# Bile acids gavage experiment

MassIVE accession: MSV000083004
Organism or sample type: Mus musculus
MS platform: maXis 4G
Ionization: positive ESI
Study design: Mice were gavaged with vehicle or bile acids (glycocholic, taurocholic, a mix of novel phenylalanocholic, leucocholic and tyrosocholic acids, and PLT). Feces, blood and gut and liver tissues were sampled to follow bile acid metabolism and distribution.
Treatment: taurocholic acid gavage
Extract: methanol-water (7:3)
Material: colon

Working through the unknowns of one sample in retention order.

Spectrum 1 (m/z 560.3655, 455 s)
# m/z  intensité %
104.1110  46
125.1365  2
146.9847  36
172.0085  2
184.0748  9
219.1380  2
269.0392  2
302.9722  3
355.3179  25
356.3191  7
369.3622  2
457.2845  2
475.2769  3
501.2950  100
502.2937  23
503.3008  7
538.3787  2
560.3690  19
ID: A weak lead: LPC 19:0, C27H56NO7P, [M+Na]+. (p = 0.56).
Fragment ions: 560.3690 = precursor; 501.2950 = C24H47NaO7P+; 184.0748 = C12H10NO+; 146.9847 = C4H4O4P+

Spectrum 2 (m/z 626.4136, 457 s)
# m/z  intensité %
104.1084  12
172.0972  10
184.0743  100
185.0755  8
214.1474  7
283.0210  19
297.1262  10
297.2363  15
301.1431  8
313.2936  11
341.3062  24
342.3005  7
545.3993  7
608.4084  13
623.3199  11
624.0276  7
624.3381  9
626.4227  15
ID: Likely formula C34H60NO7P ([M+H]+, ion C34H61NO7P+). Class: Glycerophospholipids. (p = 0.80).
Fragment ions: 626.4227 = precursor; 608.4084 = C34H59NO6P+; 342.3005 = C20H40NO3+; 341.3062 = C21H41O3+; 301.1431 = C18H21O4+; 184.0743 = C5H15NO4P+; 172.0972 = C8H14NO3+

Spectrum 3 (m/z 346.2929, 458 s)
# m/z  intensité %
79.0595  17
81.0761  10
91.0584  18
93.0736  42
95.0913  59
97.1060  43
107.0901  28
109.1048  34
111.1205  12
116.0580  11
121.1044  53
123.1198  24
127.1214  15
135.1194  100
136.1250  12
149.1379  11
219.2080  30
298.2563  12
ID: The ion is C19H40NO4+. Much of the strong signal is not assigned to this ion.

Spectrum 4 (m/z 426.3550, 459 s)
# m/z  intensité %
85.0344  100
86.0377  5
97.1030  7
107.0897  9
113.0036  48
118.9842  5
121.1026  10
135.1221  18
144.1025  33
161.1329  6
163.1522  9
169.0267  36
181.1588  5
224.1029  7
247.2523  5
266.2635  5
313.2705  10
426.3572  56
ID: Best ion formula, uncertain: C25H48NO4+. Much of the strong signal is not assigned to this ion.

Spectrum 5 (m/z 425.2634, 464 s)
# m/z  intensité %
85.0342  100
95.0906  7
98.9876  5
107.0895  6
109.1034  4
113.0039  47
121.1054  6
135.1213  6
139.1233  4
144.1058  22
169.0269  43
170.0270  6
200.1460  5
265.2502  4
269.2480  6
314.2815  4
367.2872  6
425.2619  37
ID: Best ion formula, uncertain: C20H42O7P+. This scan alone may not settle the call. Much of the strong signal is not assigned to this ion.

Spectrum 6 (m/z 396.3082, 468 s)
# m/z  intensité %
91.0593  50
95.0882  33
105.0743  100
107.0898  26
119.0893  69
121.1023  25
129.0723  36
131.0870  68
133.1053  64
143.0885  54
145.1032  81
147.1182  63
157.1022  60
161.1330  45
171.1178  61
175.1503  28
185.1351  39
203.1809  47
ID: The ion is C23H42NO4+. Much of the strong signal is not assigned to this ion.

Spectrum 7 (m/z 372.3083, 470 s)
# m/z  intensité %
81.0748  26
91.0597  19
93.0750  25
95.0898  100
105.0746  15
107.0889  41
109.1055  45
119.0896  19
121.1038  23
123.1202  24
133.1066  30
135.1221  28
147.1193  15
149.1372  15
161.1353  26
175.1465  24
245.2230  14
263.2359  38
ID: The ion is C21H42NO4+. This scan alone may not settle the call. Much of the strong signal is not assigned to this ion.

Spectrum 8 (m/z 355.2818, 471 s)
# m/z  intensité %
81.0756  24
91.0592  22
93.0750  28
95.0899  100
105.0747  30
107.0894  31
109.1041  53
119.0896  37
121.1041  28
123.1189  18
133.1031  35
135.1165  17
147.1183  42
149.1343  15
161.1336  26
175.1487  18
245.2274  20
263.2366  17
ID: Best ion formula, uncertain: C21H39O4+. Another ion of the same compound would help confirm this. Much of the strong signal is not assigned to this ion.

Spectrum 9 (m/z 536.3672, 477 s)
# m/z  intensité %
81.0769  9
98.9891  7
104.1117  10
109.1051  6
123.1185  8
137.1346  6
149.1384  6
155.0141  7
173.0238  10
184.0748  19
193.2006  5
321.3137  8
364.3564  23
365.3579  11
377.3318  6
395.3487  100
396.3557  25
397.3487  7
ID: Best ion formula, uncertain: C27H55NO7P+. This scan alone may not settle the call.

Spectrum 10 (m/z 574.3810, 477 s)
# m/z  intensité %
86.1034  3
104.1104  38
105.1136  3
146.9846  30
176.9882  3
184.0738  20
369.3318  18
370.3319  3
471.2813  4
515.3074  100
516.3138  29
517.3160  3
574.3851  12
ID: The ion is C28H58NNaO7P+.

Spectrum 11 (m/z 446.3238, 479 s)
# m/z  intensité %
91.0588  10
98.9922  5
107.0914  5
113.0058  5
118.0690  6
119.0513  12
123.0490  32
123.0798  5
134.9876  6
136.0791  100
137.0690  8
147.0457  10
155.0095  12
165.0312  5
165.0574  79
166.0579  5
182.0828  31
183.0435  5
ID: The ion is C27H44NO4+. This scan alone may not settle the call. Much of the strong signal is not assigned to this ion.

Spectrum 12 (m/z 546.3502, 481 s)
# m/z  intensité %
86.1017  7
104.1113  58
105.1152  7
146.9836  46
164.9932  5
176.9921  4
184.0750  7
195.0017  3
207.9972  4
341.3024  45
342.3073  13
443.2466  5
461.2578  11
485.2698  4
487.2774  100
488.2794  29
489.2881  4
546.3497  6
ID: The ion is C26H54NNaO7P+. This scan alone may not settle the call.

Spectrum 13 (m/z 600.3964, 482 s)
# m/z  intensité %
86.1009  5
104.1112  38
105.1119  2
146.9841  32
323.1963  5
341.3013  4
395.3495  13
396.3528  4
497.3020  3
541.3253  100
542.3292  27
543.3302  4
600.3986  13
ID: Likely formula C30H60NO7P ([M+Na]+, ion C30H60NNaO7P+). Class: Glycerophospholipids. (p = 0.97).
Fragment ions: 600.3986 = precursor; 541.3253 = C27H51NaO7P+; 395.3495 = C23H48NaO3+; 146.9841 = C4H4O4P+

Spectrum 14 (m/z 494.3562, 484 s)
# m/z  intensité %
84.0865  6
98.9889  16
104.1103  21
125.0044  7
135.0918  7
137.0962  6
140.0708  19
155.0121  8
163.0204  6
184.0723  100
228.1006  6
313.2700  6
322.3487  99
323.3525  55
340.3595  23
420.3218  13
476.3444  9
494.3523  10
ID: The ion is C25H53NO6P+. This scan alone may not settle the call.

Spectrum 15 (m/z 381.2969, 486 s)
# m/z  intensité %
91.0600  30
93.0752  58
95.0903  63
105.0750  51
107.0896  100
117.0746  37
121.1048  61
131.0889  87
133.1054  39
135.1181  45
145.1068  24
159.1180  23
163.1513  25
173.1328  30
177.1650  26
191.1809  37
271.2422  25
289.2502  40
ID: Best ion formula, uncertain: C23H41O4+. Much of the strong signal is not assigned to this ion.

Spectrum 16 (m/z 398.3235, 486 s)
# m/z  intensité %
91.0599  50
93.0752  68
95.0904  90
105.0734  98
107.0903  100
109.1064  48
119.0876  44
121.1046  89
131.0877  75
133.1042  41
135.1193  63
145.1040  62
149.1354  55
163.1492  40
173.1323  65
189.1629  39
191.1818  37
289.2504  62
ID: The ion is C23H44NO4+. Much of the strong signal is not assigned to this ion.

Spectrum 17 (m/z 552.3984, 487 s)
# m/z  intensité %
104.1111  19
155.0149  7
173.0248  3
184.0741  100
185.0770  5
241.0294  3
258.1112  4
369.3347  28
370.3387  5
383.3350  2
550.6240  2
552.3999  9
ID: Likely formula C28H58NO7P ([M+H]+, ion C28H59NO7P+). Class: Glycerophospholipids. This scan alone may not settle the call. (p = 0.91).
Fragment ions: 552.3999 = precursor; 369.3347 = C23H45O3+; 184.0741 = C5H15NO4P+

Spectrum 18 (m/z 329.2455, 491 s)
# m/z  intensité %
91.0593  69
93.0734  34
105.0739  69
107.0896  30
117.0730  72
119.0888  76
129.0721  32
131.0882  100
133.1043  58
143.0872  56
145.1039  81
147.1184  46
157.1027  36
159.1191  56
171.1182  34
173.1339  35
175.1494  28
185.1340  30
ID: The ion is C22H33O2+. Much of the strong signal is not assigned to this ion.

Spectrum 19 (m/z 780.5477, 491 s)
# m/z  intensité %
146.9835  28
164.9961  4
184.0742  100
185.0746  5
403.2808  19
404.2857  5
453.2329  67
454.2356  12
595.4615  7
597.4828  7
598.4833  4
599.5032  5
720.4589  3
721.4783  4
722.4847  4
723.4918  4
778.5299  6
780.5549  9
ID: Likely formula C44H78NO8P ([M+H]+, ion C44H79NO8P+). Class: Glycerophospholipids. (p = 0.85).
Fragment ions: 780.5549 = precursor; 721.4783 = C41H70O8P+; 599.5032 = C39H67O4+; 184.0742 = C5H15NO4P+; 146.9835 = C4H4O4P+

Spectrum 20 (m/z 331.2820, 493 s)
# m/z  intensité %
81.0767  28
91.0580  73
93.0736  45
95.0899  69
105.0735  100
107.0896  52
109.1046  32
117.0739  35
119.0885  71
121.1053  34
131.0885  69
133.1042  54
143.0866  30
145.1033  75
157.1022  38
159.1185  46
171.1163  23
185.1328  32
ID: The ion is C19H39O4+. This scan alone may not settle the call. Much of the strong signal is not assigned to this ion.

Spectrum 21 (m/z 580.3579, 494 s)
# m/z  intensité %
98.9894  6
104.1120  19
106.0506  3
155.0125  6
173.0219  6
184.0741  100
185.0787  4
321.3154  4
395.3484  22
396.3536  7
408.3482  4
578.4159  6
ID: A weak lead: LPS 22:1, C28H54NO9P, [M+H]+. (p = 0.56).
Fragment ions: 408.3482 = C25H46NO3+; 321.3154 = C22H41O+; 184.0741 = C5H15NO4P+; 173.0219 = C3H10O6P+

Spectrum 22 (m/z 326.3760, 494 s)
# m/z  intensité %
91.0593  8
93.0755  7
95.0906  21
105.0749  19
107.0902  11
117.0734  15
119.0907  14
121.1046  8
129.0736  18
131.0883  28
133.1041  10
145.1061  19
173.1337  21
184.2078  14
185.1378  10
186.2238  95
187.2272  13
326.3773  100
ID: Best ion formula, uncertain: C22H48N+. Much of the strong signal is not assigned to this ion.

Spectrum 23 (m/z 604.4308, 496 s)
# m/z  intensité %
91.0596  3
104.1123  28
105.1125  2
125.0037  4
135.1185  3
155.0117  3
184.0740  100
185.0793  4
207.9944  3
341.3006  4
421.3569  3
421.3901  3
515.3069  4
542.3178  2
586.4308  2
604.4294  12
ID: Likely the lipid LPC 24:2 (C32H62NO7P, [M+H]+). (p = 0.81).
Fragment ions: 604.4294 = precursor; 184.0740 = C5H15NO4P+

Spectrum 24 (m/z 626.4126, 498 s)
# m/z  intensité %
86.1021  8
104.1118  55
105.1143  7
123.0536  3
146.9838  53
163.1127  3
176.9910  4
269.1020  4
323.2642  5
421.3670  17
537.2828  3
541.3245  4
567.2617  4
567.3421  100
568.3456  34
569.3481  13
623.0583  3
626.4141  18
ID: A weak lead: LPC 24:2, C32H62NO7P, [M+Na]+. (p = 0.52).
Fragment ions: 626.4141 = precursor; 567.3421 = C29H53NaO7P+; 541.3245 = C27H51NaO7P+; 146.9838 = C4H4O4P+

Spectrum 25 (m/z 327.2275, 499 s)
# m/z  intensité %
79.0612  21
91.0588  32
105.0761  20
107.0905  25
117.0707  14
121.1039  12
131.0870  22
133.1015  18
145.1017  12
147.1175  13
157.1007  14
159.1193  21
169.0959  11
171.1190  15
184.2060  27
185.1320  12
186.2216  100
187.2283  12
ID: Best ion formula, uncertain: C20H32NaO2+. Much of the strong signal is not assigned to this ion.
